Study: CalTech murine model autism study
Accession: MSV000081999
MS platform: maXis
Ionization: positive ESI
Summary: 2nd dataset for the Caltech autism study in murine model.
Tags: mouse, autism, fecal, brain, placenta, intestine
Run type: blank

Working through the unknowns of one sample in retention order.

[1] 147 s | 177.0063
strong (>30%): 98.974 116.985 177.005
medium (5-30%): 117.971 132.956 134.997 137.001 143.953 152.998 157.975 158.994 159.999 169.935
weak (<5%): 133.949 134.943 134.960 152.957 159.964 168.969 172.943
Reads as inorganic or metal-containing ion. (p = 0.80)

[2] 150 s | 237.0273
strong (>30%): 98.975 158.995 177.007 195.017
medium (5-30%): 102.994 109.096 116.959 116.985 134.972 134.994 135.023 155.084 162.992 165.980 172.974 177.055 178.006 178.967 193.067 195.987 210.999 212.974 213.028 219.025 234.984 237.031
Reads as metal adduct ion. This scan alone may not settle the call. (p = 0.78)

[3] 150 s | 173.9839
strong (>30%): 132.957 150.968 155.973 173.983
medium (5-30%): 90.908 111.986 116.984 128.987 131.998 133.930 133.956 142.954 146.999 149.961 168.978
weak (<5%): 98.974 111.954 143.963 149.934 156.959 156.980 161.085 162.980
Reads as inorganic or metal-containing ion. (p = 0.80)

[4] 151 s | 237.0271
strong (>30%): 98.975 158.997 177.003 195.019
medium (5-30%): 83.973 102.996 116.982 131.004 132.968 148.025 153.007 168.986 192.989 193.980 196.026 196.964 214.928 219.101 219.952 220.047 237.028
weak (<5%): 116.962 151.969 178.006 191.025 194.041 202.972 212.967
Reads as metal adduct ion. This scan alone may not settle the call. (p = 0.78)

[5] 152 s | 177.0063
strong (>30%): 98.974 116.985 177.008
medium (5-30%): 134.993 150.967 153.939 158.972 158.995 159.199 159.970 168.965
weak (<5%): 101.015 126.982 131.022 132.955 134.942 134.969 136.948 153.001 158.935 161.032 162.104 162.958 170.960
Reads as inorganic or metal-containing ion. (p = 0.80)

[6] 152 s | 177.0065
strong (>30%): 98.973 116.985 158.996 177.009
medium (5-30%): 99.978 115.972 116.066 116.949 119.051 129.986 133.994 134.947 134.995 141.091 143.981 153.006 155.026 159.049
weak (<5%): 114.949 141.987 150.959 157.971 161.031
Reads as inorganic or metal-containing ion. (p = 0.80)

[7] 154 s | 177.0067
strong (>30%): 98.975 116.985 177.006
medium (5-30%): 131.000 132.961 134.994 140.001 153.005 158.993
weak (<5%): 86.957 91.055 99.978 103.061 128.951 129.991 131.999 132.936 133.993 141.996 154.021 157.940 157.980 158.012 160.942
Reads as inorganic or metal-containing ion. (p = 0.80)

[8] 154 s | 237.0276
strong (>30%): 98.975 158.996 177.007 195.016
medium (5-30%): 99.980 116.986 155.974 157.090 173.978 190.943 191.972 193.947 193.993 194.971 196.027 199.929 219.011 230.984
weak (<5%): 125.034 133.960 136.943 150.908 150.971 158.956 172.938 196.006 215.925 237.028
Reads as metal adduct ion. This scan alone may not settle the call. (p = 0.80)

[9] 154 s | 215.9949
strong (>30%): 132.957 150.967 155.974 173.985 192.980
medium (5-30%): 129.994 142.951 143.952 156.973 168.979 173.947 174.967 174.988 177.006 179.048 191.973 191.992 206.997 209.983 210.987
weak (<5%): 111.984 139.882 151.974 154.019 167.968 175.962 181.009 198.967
Reads as inorganic or metal-containing ion. (p = 0.80)

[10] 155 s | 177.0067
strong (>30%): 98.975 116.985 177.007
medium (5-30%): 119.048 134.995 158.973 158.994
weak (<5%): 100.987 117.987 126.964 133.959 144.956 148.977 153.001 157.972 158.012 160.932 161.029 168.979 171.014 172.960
Reads as inorganic or metal-containing ion. (p = 0.80)

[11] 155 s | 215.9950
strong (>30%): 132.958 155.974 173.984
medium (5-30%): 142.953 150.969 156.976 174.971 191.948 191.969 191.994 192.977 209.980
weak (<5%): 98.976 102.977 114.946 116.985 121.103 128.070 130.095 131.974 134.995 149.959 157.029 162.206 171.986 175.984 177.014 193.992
Reads as inorganic or metal-containing ion. (p = 0.80)

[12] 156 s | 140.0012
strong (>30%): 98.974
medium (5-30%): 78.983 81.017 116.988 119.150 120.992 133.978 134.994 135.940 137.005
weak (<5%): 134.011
Reads as inorganic or metal-containing ion. (p = 0.80)

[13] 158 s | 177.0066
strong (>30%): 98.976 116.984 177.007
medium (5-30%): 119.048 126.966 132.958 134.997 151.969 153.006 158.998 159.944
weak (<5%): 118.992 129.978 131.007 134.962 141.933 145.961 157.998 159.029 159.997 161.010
Reads as inorganic or metal-containing ion. (p = 0.80)

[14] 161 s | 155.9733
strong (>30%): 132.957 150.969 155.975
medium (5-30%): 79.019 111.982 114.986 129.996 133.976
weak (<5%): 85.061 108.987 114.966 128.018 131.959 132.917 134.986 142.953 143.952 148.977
Reads as inorganic or metal-containing ion. (p = 0.80)

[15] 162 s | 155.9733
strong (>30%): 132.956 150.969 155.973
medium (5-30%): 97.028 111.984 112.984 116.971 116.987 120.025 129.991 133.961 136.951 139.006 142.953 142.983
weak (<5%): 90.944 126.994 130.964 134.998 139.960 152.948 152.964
Reads as inorganic or metal-containing ion. (p = 0.80)

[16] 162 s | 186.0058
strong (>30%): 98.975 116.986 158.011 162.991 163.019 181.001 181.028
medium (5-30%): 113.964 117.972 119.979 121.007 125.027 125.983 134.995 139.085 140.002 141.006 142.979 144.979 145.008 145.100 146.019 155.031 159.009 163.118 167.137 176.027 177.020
Reads as calcium adduct ion (CaC6H7N2ONa+). (p = 0.75)

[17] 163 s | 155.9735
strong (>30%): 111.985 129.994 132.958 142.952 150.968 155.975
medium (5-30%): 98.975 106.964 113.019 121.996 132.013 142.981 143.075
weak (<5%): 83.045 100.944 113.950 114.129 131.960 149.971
Reads as inorganic or metal-containing ion. (p = 0.80)

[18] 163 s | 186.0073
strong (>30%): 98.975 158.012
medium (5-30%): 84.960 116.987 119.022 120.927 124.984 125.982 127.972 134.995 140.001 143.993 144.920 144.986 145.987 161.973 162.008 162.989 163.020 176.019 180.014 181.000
Reads as calcium adduct ion (CaC6H7N2ONa+). (p = 0.91)

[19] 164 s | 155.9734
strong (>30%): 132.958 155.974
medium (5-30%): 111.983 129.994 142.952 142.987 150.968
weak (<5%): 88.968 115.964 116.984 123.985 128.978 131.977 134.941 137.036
Reads as inorganic or metal-containing ion. (p = 0.80)
